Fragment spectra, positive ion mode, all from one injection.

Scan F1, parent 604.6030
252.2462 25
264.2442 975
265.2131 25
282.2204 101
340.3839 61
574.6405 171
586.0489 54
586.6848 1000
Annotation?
Composition C40H78NO2+; not identified further. This scan alone may not settle the call. Some main peaks are unassigned, so the spectrum may be mixed. It comes off at 3677 s.

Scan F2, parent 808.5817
124.9999 20
146.9819 426 "C2H5NaO4P+"
184.0735 1000
467.2541 24
603.5348 240
625.5165 656
749.5089 353 "C41H75NaO8P+"
808.5830 204 "C44H84NNaO8P+ precursor"
What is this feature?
Best ion formula, uncertain: C44H84NNaO8P+. Class: Glycerophospholipids. This scan alone may not settle the call. It comes off at 3554 s.

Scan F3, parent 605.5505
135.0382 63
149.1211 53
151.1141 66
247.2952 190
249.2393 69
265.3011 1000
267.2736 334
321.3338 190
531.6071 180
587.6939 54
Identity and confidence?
Composition C39H73O4+; not identified further. This scan alone may not settle the call. It comes off at 3559 s.

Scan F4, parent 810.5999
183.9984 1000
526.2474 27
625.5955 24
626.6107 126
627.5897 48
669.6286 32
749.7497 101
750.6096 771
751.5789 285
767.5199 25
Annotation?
Composition C46H85NO8P+; not identified further. This scan alone may not settle the call. It comes off at 3564 s.

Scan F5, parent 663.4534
439.2033 132 "C26H32O4P+"
495.2657 1000 "C30H40O4P+"
551.3290 728 "C34H48O4P+"
607.3914 199 "C38H56O4P+"
Identity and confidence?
[M+H]+ of C42H63O4P, probably Tris(2,4-di-tert-butylphenyl)phosphate, CC(C)(C)c1ccc(OP(=O)(Oc2ccc(C(C)(C)C)cc2C(C)(C)C)Oc2ccc(C(C)(C)C)cc2C(C)(C)C)c(C(C)(C)C)c1. Class: Organic phosphoric acids and derivatives. It comes off at 3571 s.
Candidates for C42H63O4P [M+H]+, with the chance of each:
80% Tris(2,4-di-tert-butylphenyl)phosphate, CC(C)(C)c1ccc(OP(=O)(Oc2ccc(C(C)(C)C)cc2C(C)(C)C)Oc2ccc(C(C)(C)C)cc2C(C)(C)C)c(C(C)(C)C)c1
4% tris(3,5-ditert-butylphenyl) phosphate, CC(C)(C)c1cc(OP(=O)(Oc2cc(C(C)(C)C)cc(C(C)(C)C)c2)Oc2cc(C(C)(C)C)cc(C(C)(C)C)c2)cc(C(C)(C)C)c1
16% other

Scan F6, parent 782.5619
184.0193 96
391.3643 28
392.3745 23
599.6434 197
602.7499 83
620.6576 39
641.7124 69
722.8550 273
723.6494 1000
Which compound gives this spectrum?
Composition C42H82NNaO8P+; not identified further. This scan alone may not settle the call. Some main peaks are unassigned, so the spectrum may be mixed. It comes off at 3619 s.

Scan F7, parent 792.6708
184.0737 29
252.2692 145 "C17H34N+"
264.2687 1000 "C18H34N+"
265.2721 109
282.2796 136 "C18H36NO+"
614.6241 24
Which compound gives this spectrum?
Tentatively the lipid HexCer 42:2;O2 (C48H91NO8, [M+H-H2O]+). It comes off at 3671 s.

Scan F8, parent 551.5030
95.0852 313 "C7H11+"
97.1009 104 "C7H13+"
109.1011 239 "C8H13+"
111.1167 37 "C8H15+"
123.1168 145 "C9H15+"
137.1325 71 "C10H17+"
221.2265 47 "C16H29+"
239.2370 230 "C16H31O+"
495.2657 36
551.5034 1000 "C35H67O4+ precursor"
Which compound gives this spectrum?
Composition C35H67O4+; not identified further. Class: Glycerolipids. It comes off at 3653 s.

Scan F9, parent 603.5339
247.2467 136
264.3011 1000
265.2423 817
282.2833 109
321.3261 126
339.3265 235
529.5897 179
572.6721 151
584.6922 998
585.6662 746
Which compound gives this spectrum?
Best ion formula, uncertain: C39H71O4+. Some main peaks are unassigned, so the spectrum may be mixed. It comes off at 3693 s.

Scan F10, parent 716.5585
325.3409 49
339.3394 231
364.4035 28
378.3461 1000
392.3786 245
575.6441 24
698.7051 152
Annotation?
Composition C40H79NO7P+; not identified further. This scan alone may not settle the call. It comes off at 3597 s.

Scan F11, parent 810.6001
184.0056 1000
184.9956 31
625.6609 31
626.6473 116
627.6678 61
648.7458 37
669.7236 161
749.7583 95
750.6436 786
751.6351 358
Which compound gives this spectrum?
Best ion formula, uncertain: C46H85NO8P+. It comes off at 3632 s.

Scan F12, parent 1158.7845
996.7318 100 "C54H103NNaO13+"
997.7359 53
998.7432 9 "C54H105NNaO13+"
1158.7845 1000 "C60H113NNaO18+ precursor"
Identity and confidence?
Tentatively CCCCCCCCCCCCCC=CC(O)C(COC1OC(CO)C(O)C(OC2OC(CO)C(O)C(O)C2O)C1OC1OC(CO)C(O)C(O)C1O)NC(=O)CCCCCCCCCCCCCCCCCCCCCCC or a related isomer (C60H113NO18, [M+Na]+). Class: Sphingolipids. It comes off at 3689 s.
Candidates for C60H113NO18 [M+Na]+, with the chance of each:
33% CCCCCCCCCCCCCC=CC(O)C(COC1OC(CO)C(O)C(OC2OC(CO)C(O)C(O)C2O)C1OC1OC(CO)C(O)C(O)C1O)NC(=O)CCCCCCCCCCCCCCCCCCCCCCC
9% CCCCCCCCCCCCCC=CC(O)C(COC1OC(COC2OC(CO)C(OC3OC(CO)C(O)C(O)C3O)C(O)C2O)C(O)C(O)C1O)NC(=O)CCCCCCCCCCCCCCCCCCCCCCC
7% CCCCCCCCCCCCCC=CC(O)C(COC1OC(CO)C(OC2OC(CO)C(OC3OC(CO)C(O)C(O)C3O)C(O)C2O)C(O)C1O)NC(=O)CCCCCCCCCCCCCCCCCCCCCCC
5% iGb3Cer d18:1/24:0, CCCCCCCCCCCCCC=CC(O)C(COC1OC(CO)C(OC2OC(CO)C(O)C(OC3OC(CO)C(O)C(O)C3O)C2O)C(O)C1O)NC(=O)CCCCCCCCCCCCCCCCCCCCCCC
46% other

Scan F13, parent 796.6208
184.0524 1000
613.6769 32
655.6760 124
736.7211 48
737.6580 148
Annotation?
Ion C46H87NO7P+, likely [M+H-H2O]+ of C46H88NO8P; structure open. It comes off at 3659 s.

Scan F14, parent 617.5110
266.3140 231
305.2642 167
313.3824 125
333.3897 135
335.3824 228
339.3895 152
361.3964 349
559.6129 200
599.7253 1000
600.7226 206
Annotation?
Composition C37H70NaO5+; not identified further. This scan alone may not settle the call. It comes off at 3684 s.

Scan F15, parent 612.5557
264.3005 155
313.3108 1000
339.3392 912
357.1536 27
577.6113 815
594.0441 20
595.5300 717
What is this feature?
Best ion formula, uncertain: C37H74NO5+. It comes off at 3666 s.

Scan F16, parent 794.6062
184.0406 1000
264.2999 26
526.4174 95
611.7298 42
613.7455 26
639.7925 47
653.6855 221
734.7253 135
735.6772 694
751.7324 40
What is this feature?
Best ion formula, uncertain: C46H85NO7P+. Some main peaks are unassigned, so the spectrum may be mixed. It comes off at 3655 s.

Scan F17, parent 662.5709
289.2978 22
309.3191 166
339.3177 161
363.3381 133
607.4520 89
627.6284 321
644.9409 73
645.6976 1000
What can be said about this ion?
Composition C41H76NO5+; not identified further. This scan alone may not settle the call. Some main peaks are unassigned, so the spectrum may be mixed. It comes off at 3628 s.

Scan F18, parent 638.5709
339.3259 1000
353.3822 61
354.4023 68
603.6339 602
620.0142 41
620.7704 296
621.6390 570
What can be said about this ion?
Reads as inorganic or metal-containing ion. It comes off at 3687 s.

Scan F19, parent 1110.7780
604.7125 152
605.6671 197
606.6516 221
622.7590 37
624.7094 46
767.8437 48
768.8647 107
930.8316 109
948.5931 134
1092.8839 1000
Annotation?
Best ion formula, uncertain: C58H110NO18+. What was isolated is the M+2 isotope of that ion. It comes off at 3537 s.

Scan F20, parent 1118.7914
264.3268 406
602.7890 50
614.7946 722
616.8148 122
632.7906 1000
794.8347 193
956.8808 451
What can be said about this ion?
Composition C60H112NO17+; not identified further. This scan alone may not settle the call. Some main peaks are unassigned, so the spectrum may be mixed. It comes off at 3694 s.

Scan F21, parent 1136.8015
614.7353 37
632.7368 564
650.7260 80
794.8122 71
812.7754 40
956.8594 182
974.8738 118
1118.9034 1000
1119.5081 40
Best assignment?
Best ion formula, uncertain: C60H114NO18+. Another ion of the same compound would help confirm this. Some main peaks are unassigned, so the spectrum may be mixed. It comes off at 3686 s.

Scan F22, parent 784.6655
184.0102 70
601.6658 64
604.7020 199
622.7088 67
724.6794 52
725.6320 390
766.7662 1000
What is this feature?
Composition C46H90NO8+; not identified further. This scan alone may not settle the call. Some main peaks are unassigned, so the spectrum may be mixed. It comes off at 3672 s.

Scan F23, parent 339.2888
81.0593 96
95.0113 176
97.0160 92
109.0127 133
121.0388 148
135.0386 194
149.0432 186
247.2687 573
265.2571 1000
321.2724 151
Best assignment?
Best ion formula, uncertain: C21H39O3+. This scan alone may not settle the call. Some main peaks are unassigned, so the spectrum may be mixed. It comes off at 3681 s.

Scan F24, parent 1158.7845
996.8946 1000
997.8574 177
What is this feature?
Best ion formula, uncertain: C60H113NNaO18+. This scan alone may not settle the call. It comes off at 3690 s.

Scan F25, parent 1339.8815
632.8713 570
774.4625 187
794.7513 124
956.7662 403
971.7666 260 "C51H107N2O14+"
975.0508 193
1118.9144 1000
1136.9294 821
1279.2927 134
1322.1442 881
What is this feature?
Best ion formula, uncertain: C68H127N2O23+. Another ion of the same compound would help confirm this. It comes off at 3628 s.

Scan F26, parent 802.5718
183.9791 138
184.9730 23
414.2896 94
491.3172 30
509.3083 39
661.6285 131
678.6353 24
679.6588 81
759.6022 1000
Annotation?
Best ion formula, uncertain: C45H82NNaO7P+. This scan alone may not settle the call. It comes off at 3664 s.

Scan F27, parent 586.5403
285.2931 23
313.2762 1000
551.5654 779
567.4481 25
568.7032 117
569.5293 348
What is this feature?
Composition C35H72NO5+; not identified further. Some main peaks are unassigned, so the spectrum may be mixed. It comes off at 3653 s.

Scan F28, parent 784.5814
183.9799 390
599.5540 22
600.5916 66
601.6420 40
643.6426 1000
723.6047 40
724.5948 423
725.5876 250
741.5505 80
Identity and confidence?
Best ion formula, uncertain: C44H83NO8P+. This scan alone may not settle the call. It comes off at 3590 s.

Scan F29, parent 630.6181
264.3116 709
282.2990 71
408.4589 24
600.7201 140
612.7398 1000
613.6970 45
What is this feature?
Composition C42H80NO2+; not identified further. This scan alone may not settle the call. Some main peaks are unassigned, so the spectrum may be mixed. It comes off at 3678 s.

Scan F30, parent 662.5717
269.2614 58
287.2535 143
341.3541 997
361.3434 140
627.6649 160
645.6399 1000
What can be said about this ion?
Composition C41H76NO5+; not identified further. This scan alone may not settle the call. Some main peaks are unassigned, so the spectrum may be mixed. It comes off at 3698 s.

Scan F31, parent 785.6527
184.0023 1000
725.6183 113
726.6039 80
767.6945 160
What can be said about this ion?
Best ion formula, uncertain: C45H90N2O6P+. It comes off at 3652 s.

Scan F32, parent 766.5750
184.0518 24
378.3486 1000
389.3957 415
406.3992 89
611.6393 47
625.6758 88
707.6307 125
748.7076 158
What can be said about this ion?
Likely the lipid PC 36:3 (C44H82NO8P, [M+H-H2O]+). This scan alone may not settle the call. It comes off at 3569 s.

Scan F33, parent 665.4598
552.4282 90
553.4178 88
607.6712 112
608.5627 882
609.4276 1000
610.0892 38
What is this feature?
Best ion formula, uncertain: C42H64O4P+. What was isolated is the M+2 isotope of that ion. It comes off at 3604 s.

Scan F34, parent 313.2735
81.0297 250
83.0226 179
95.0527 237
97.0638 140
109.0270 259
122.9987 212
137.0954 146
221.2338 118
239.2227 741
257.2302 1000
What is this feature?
Composition C19H37O3+; not identified further. This scan alone may not settle the call. Some main peaks are unassigned, so the spectrum may be mixed. It comes off at 3656 s.

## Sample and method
Organism: Homo sapiens
Mass spectrometer: LTQ Orbitrap Velos
Study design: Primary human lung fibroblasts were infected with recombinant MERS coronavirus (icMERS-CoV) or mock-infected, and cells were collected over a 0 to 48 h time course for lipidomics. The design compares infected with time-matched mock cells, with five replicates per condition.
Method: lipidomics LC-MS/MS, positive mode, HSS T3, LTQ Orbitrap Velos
Material: primary lung fibroblasts
Treatment: mock infection (no virus)
Time: 12 h
Study: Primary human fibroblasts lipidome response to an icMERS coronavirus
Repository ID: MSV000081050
